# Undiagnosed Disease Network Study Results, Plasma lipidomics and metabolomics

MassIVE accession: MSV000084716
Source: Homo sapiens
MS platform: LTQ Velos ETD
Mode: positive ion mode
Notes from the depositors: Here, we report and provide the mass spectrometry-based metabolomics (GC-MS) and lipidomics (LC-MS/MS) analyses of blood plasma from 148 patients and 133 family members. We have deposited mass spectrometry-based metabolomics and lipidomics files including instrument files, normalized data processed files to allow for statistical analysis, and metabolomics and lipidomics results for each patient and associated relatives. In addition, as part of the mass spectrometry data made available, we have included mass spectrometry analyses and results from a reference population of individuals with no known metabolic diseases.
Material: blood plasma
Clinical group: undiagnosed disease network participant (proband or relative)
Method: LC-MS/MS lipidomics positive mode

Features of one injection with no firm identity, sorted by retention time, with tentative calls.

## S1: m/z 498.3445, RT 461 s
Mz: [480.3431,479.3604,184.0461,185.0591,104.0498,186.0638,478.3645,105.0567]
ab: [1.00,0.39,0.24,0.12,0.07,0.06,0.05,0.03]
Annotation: Tentative composition C24H51NO7P+. The selected precursor is its M+2 isotope peak.

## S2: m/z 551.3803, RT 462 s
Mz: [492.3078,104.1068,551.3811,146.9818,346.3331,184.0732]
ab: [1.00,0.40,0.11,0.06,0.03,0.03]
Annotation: Precursor loses C3H9N to 492.3078. Low-mass fragments fit 104.1068 C5H14NO+.

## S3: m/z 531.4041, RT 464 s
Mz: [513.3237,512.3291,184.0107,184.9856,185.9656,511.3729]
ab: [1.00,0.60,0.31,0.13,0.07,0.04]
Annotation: Tentative composition C33H55O5+. This scan alone may not settle the call. Much of the strong signal is not assigned to this ion.

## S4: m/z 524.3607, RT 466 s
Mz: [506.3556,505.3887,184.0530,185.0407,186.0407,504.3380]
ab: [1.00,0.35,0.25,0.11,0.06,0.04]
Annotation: Ion formula C26H53NO7P+; adduct and structure open. The selected precursor is its M+2 isotope peak.

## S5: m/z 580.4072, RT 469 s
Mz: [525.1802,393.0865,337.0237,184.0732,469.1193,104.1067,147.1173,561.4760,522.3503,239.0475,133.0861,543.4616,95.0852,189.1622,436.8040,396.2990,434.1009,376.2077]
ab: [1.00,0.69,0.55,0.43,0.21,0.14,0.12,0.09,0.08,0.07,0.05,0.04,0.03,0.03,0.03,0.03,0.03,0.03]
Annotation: Tentative composition C28H59N3O7P+. This scan alone may not settle the call. Much of the strong signal is not assigned to this ion.

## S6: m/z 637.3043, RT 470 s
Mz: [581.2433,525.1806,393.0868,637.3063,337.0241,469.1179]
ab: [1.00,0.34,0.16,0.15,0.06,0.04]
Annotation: Tentative composition C33H51O8P2+. This ion alone may not settle the call. (p = 0.69).
Assigned peaks: m/z 637.3063 C33H51O8P2+ precursor; m/z 581.2433 C29H43O8P2+ loss of C4H8; m/z 525.1806 C25H35O8P2+; m/z 393.0868 C15H23O8P2+; m/z 337.0241 C11H15O8P2+

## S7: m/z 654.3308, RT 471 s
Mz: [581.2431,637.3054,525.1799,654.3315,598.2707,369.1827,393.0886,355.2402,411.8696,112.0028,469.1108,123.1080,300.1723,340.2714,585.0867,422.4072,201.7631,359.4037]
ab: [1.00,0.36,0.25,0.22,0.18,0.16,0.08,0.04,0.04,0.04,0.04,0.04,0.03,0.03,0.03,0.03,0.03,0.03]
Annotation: Tentative composition C33H54NO8P2+. (p = 0.58).
Possible structures for C33H50O8P2 [M+NH4]+ (probability): 33% CC(C)(C)c1ccc(OP2(=O)OCC3(CO2)COP(=O)(Oc2ccc(C(C)(C)C)cc2C(C)(C)C)OC3)c(C(C)(C)C)c1; 67% something else
Assigned peaks: m/z 654.3315 C33H54NO8P2+ precursor; m/z 637.3054 C33H51O8P2+ loss of NH3; m/z 598.2707 C29H46NO8P2+ loss of C4H8; m/z 581.2431 C29H43O8P2+ loss of C4H11N; m/z 525.1799 C25H35O8P2+; m/z 369.1827 C19H30O5P+

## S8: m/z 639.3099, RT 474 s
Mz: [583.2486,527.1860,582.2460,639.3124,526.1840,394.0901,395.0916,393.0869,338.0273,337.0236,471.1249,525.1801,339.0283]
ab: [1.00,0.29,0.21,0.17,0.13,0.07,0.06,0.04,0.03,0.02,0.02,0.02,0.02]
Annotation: Precursor loses C4H8 to 583.2486. Formula candidates: C31H47N2O12+, score 0.12.

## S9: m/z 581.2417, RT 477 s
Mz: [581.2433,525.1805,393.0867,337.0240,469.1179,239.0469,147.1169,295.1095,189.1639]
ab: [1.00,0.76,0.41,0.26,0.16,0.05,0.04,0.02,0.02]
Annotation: Precursor loses C4H8 to 525.1805. Low-mass fragments fit 147.1169 C11H15+. Formula candidates: C30H37N4O6S+, score 0.09.

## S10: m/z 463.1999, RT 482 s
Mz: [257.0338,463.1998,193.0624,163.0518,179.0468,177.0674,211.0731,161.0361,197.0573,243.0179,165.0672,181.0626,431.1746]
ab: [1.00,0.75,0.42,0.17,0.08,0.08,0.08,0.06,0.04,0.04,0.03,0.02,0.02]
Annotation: Formula candidates: C21H37O7P2+, score 0.37.

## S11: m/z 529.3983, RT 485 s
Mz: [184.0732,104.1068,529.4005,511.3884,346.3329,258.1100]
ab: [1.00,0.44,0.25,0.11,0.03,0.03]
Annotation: Precursor loses H2O to 511.3884. Formula candidates: C32H53N2O4+, score 0.82; C25H58N2O7P+, score 0.15. The first would be C32H52N2O4 as [M+H]+. Assuming C32H53N2O4+: assigned ions: 511.3884 C32H51N2O3+, 104.1068 C5H14NO+.

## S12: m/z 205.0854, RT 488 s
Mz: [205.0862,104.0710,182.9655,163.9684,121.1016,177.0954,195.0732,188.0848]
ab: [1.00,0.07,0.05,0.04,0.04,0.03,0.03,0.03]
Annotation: Tentative composition C12H13O3+. This scan alone may not settle the call.

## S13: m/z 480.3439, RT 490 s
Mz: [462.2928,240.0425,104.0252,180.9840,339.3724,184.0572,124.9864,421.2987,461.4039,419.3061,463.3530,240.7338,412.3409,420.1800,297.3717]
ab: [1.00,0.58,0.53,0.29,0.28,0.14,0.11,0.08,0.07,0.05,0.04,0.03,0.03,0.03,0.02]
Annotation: Tentative composition C24H51NO6P+. This scan alone may not settle the call.

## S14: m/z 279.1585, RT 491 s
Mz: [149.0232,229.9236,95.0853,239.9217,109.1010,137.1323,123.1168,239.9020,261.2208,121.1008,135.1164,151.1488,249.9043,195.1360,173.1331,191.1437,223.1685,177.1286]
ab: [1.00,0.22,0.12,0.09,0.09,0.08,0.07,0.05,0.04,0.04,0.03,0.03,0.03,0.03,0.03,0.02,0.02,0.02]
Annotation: C16H23O4+; most likely C16H22O4 as [M+H]+. No structure assigned. Class: Benzene and substituted derivatives. (p = 0.92).
Possible structures for C16H22O4 [M+H]+ (probability): 30% Dibutyl phthalate, CCCCOC(=O)c1ccccc1C(=O)OCCCC; 7% Diisobutyl phthalate, CC(C)COC(=O)c1ccccc1C(=O)OCC(C)C; 5% MEHP, CCCCC(CC)COC(=O)c1ccccc1C(=O)O; 58% something else
Assigned peaks: m/z 149.0232 C8H5O3+; m/z 137.1323 C10H17+; m/z 123.1168 C9H15+; m/z 121.1008 C9H13+; m/z 109.1010 C8H13+; m/z 95.0853 C7H11+

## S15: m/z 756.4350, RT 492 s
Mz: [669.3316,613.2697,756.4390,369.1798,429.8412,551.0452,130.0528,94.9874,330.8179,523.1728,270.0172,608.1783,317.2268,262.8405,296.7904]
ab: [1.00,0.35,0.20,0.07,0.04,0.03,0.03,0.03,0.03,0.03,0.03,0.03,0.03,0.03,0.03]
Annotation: Formula candidates: C48H58N3O5+, score 0.08.

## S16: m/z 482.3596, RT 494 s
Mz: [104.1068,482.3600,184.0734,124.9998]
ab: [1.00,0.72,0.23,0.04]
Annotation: Probably LPC O-16:0, C24H52NO6P, as [M+H]+. (p = 0.84).
Assigned peaks: m/z 482.3600 C24H53NO6P+ precursor; m/z 184.0734 C5H15NO4P+; m/z 124.9998 C2H6O4P+; m/z 104.1068 C5H14NO+

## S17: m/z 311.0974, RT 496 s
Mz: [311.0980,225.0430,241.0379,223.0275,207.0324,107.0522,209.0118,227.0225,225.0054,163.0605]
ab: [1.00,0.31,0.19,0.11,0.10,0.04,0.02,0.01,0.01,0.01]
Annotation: Reads as siloxane background ion. (p = 0.95)

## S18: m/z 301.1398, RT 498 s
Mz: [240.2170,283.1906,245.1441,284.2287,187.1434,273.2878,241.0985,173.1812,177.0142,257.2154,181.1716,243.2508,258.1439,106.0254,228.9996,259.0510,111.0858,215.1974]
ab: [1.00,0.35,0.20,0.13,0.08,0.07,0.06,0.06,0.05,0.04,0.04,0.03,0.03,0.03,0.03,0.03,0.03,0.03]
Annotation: Ion formula C16H22NaO4+; adduct and structure open. This ion alone may not settle the call. Much of the strong signal is not assigned to this ion.

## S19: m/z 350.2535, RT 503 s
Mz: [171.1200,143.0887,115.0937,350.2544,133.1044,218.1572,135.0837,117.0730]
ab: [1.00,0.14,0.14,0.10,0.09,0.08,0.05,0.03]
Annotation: Formula candidates: C18H40NOS2+, score 0.21.

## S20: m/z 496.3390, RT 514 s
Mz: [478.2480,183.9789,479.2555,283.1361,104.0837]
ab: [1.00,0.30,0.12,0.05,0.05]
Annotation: Tentative composition C24H51NO7P+. Much of the strong signal is not assigned to this ion.

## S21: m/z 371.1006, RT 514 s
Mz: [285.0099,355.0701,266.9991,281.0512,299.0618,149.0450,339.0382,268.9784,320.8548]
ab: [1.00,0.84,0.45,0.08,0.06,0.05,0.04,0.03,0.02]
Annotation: Reads as siloxane background ion. This scan alone may not settle the call. (p = 0.93)

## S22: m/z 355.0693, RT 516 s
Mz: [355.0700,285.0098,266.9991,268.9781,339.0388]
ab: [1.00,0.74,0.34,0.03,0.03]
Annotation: Reads as siloxane background ion. (p = 0.95)

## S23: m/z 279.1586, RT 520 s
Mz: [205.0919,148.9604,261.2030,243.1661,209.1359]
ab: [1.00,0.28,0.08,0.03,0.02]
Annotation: Ion formula C16H23O4+; adduct and structure open. This scan alone may not settle the call. Much of the strong signal is not assigned to this ion.

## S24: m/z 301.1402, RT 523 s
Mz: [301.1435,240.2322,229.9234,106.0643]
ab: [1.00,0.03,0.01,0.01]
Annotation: Tentative composition C16H22NaO4+. This scan alone may not settle the call.

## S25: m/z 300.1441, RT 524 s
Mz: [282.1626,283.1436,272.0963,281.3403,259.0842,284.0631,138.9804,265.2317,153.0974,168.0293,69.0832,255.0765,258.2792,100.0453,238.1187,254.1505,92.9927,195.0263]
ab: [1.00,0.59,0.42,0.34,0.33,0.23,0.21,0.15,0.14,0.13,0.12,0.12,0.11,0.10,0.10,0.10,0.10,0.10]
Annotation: Tentative composition C15H18N5O2+. This scan alone may not settle the call. Much of the strong signal is not assigned to this ion.
